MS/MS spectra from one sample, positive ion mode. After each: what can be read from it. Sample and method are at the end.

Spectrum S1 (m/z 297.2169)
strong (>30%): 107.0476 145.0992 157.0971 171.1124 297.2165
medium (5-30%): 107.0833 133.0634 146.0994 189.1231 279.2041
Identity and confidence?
Low-mass fragments fit 145.0992 C11H13+. RT 7.9 min. Energy setting: 21.

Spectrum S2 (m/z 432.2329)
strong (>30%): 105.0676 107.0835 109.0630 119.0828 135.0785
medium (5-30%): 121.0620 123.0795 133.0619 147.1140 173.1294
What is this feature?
Best ion formula, uncertain: C24H34NO6+. A better scan would help confirm this. Much of the strong signal is not assigned to this ion. RT 7.9 min. Energy setting: 32.

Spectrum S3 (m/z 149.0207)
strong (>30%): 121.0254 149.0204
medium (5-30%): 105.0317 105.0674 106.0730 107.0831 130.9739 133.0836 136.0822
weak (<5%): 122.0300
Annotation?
Precursor loses CO to 121.0254, CO2 to 105.0317. RT 7.9 min. Energy setting: 9.

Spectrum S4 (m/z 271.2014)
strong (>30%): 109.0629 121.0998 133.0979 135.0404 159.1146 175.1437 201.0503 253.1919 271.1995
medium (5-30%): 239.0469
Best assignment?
Precursor loses H2O to 253.1919. Low-mass fragments fit 121.0998 C9H13+. Candidate ion formulas, none certain: C17H28NaO+ 0.24. RT 7.9 min. Energy setting: 19.

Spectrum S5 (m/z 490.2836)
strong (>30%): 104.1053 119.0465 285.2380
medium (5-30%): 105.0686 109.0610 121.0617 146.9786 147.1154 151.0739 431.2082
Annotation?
A weak lead: LPC 14:0, C22H46NO7P, [M+Na]+. A better scan would help confirm this. RT 8.0 min. Energy setting: 37.
Fragment ions: 104.1053 = C5H14NO+; 105.0686 = C8H9+; 109.0610 = C5H10NaO+; 121.0617 = C6H10NaO+; 147.1154 = C11H15+; 151.0739 = C9H11O2+

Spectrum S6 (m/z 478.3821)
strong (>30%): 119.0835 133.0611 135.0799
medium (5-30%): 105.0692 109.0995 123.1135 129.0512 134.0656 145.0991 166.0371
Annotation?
Low-mass fragments fit 145.0991 C11H13+, 135.0799 C9H11O+, 109.0995 C8H13+, 105.0692 C8H9+. RT 8.0 min. Energy setting: 36.

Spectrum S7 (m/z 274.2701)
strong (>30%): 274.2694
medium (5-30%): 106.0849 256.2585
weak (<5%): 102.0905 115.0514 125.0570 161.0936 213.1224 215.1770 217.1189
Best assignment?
Precursor loses H2O to 256.2585. RT 8.0 min. Energy setting: 19.

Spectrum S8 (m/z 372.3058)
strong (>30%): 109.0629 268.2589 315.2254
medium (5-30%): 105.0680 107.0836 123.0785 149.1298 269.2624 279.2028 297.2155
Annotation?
Best ion formula, uncertain: C21H42NO4+. A better scan would help confirm this. RT 8.0 min. Energy setting: 27.

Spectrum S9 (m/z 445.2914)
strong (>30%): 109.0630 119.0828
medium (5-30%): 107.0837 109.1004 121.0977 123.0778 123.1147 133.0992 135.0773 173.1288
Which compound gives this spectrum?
Best ion formula, uncertain: C27H41O5+. Much of the strong signal is not assigned to this ion. RT 8.1 min. Energy setting: 33.

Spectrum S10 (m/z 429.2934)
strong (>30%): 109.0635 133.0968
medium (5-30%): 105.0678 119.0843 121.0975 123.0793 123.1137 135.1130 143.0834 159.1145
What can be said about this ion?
Low-mass fragments fit 119.0843 C9H11+. Candidate ion formulas, none certain: C25H42NaO4+ 0.32. RT 8.1 min. Energy setting: 32.

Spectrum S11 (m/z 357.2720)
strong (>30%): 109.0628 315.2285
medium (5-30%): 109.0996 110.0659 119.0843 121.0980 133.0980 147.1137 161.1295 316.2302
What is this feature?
Best ion formula, uncertain: C19H37N2O4+. This spectrum alone may not be enough to confirm it. Much of the strong signal is not assigned to this ion. RT 8.1 min. Energy setting: 26.

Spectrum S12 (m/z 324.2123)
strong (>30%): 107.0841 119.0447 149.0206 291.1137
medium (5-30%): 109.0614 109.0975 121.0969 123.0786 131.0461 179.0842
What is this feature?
Low-mass fragments fit 107.0841 C8H11+. RT 8.1 min. Energy setting: 23.

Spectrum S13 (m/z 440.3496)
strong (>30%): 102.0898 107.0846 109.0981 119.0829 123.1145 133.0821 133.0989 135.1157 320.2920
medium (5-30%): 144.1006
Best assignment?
The ion is C29H46NO2+. This ion alone may not settle the call. Much of the strong signal is not assigned to this ion. RT 8.1 min. Energy setting: 33.

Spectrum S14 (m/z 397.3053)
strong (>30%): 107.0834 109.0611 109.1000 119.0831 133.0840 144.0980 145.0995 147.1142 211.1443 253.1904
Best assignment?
The ion is C27H41O2+. A better scan would help confirm this. Much of the strong signal is not assigned to this ion. RT 8.1 min. Energy setting: 29.

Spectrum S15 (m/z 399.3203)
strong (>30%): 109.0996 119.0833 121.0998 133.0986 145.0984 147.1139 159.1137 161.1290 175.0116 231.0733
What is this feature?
The ion is C27H43O2+. A better scan would help confirm this. Much of the strong signal is not assigned to this ion. RT 8.1 min. Energy setting: 29.

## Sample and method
Sample origin: Homo sapiens
Acquired on: Agilent 6550 QTOF
Material: follicular fluid
Clinical group: unexplained infertility
Method: RPLC positive mode
Sample: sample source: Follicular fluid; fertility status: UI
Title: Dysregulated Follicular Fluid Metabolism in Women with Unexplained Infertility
